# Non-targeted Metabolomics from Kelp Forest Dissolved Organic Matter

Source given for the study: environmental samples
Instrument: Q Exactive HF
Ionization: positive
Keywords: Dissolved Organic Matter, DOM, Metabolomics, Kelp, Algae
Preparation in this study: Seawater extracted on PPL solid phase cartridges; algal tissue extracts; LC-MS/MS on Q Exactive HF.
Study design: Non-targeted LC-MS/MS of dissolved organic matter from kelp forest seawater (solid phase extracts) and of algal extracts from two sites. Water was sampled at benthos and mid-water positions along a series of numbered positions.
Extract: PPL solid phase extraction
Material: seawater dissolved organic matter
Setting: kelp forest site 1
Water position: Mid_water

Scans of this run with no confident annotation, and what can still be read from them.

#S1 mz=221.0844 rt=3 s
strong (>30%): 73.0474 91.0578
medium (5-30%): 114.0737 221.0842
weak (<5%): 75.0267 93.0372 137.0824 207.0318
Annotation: Reads as metal adduct ion. (p = 0.97)

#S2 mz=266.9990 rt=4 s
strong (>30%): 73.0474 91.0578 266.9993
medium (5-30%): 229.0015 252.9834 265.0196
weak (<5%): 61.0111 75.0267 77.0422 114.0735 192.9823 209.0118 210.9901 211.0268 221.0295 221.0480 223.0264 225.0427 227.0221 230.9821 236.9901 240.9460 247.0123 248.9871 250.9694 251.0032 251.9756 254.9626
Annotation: Reads as metal adduct ion. (p = 0.59)

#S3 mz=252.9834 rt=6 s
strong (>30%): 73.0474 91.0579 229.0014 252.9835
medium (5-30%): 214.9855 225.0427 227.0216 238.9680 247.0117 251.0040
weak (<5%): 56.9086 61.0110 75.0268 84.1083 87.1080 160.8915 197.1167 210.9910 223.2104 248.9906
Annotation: Reads as metal adduct ion. (p = 0.91)

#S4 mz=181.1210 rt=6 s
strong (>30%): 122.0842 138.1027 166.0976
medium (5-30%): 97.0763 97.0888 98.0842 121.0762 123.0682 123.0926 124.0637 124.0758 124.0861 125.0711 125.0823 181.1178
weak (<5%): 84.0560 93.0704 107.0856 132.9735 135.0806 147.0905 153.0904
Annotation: Low-mass fragments fit 166.0976 C8H12N3O+, 138.1027 C7H12N3+, 125.0823 C5H9N4+, 125.0711 C6H9N2O+, 124.0758 C7H10NO+, 121.0762 C7H9N2+.

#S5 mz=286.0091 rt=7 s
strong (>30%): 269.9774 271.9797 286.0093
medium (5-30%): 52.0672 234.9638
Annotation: Reads as inorganic or metal-containing ion. (p = 0.65)

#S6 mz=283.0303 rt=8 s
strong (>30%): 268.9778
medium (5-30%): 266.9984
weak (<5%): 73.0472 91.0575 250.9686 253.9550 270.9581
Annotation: Reads as inorganic or metal-containing ion. (p = 0.80)

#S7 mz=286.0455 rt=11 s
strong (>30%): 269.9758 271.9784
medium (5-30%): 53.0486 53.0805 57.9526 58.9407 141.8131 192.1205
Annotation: Reads as inorganic or metal-containing ion. (p = 0.65)

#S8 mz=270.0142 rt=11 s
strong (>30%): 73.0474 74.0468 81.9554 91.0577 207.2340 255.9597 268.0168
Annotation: Reads as siloxane background ion. This scan alone may not settle the call. (p = 0.93)

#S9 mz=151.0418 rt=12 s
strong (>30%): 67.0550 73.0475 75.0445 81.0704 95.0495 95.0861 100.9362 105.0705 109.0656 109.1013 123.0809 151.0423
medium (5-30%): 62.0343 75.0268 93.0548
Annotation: Low-mass fragments fit 93.0548 C3H9O3+, 75.0445 C3H7O2+.

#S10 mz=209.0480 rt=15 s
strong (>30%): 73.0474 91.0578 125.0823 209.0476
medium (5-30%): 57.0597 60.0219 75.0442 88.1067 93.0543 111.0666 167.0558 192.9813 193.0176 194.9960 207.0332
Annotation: Reads as metal adduct ion. (p = 0.97)

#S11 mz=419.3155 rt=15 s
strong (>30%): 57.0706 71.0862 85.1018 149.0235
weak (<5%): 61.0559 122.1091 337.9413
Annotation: Ion C26H43O4+, likely [M+H]+ of C26H42O4; structure open. (p = 0.98).
Candidates for C26H42O4 [M+H]+, with the chance of each: Diisononyl phthalate, CC(C)CCCCCCOC(=O)c1ccccc1C(=O)OCCCCCCC(C)C: 30%; Bis(3,5,5-trimethylhexyl) phthalate, CC(CCOC(=O)c1ccccc1C(=O)OCCC(C)CC(C)(C)C)CC(C)(C)C: 5%; bis(2,4-dimethylheptyl) benzene-1,2-dicarboxylate, CCCC(C)CC(C)COC(=O)c1ccccc1C(=O)OCC(C)CC(C)CCC: 3%; not listed: 62%
Peak assignments: 57.0706 C4H9+; 71.0862 C5H11+; 85.1018 C6H13+; 149.0235 C8H5O3+

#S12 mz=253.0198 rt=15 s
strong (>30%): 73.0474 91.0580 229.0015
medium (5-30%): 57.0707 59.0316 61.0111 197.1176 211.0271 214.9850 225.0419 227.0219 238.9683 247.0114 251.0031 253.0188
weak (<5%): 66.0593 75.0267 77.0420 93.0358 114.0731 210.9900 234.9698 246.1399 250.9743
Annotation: Likely iron adduct ion: FeC7H17O4S+. (p = 0.92)

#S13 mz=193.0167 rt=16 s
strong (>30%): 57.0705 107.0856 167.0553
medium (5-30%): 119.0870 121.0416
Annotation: Reads as siloxane background ion. This scan alone may not settle the call. (p = 0.93)

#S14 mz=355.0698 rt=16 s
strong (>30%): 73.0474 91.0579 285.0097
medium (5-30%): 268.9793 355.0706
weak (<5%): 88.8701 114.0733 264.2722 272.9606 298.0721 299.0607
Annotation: Reads as siloxane background ion. (p = 0.95)

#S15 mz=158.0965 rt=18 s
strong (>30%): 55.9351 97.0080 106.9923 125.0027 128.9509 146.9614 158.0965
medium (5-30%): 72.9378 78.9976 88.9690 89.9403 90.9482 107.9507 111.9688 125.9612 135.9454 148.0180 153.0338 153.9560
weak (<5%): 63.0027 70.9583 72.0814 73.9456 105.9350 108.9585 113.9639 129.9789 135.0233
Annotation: Tentative composition C11H12N+. Possibly formed in the source. Much of the strong signal is not assigned to this ion.

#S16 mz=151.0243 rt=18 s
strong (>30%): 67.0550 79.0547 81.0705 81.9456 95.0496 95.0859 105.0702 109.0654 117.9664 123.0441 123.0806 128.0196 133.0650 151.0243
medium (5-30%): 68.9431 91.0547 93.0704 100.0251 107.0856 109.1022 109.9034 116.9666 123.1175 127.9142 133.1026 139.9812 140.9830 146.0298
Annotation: Not annotated.

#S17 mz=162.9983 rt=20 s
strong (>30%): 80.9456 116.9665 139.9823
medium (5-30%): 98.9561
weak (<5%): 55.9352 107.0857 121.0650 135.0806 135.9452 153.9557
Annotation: Reads as inorganic or metal-containing ion. (p = 0.80)

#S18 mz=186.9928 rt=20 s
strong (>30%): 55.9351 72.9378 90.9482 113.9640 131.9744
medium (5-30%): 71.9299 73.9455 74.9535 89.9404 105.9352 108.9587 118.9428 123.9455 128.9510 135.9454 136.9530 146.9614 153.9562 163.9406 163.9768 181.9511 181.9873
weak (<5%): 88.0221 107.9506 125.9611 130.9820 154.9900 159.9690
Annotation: Reads as inorganic or metal-containing ion. (p = 0.80)

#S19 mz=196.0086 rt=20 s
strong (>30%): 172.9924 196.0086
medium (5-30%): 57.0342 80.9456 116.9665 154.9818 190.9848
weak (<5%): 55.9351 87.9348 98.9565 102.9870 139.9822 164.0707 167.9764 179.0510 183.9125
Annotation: Reads as inorganic or metal-containing ion. (p = 0.80)
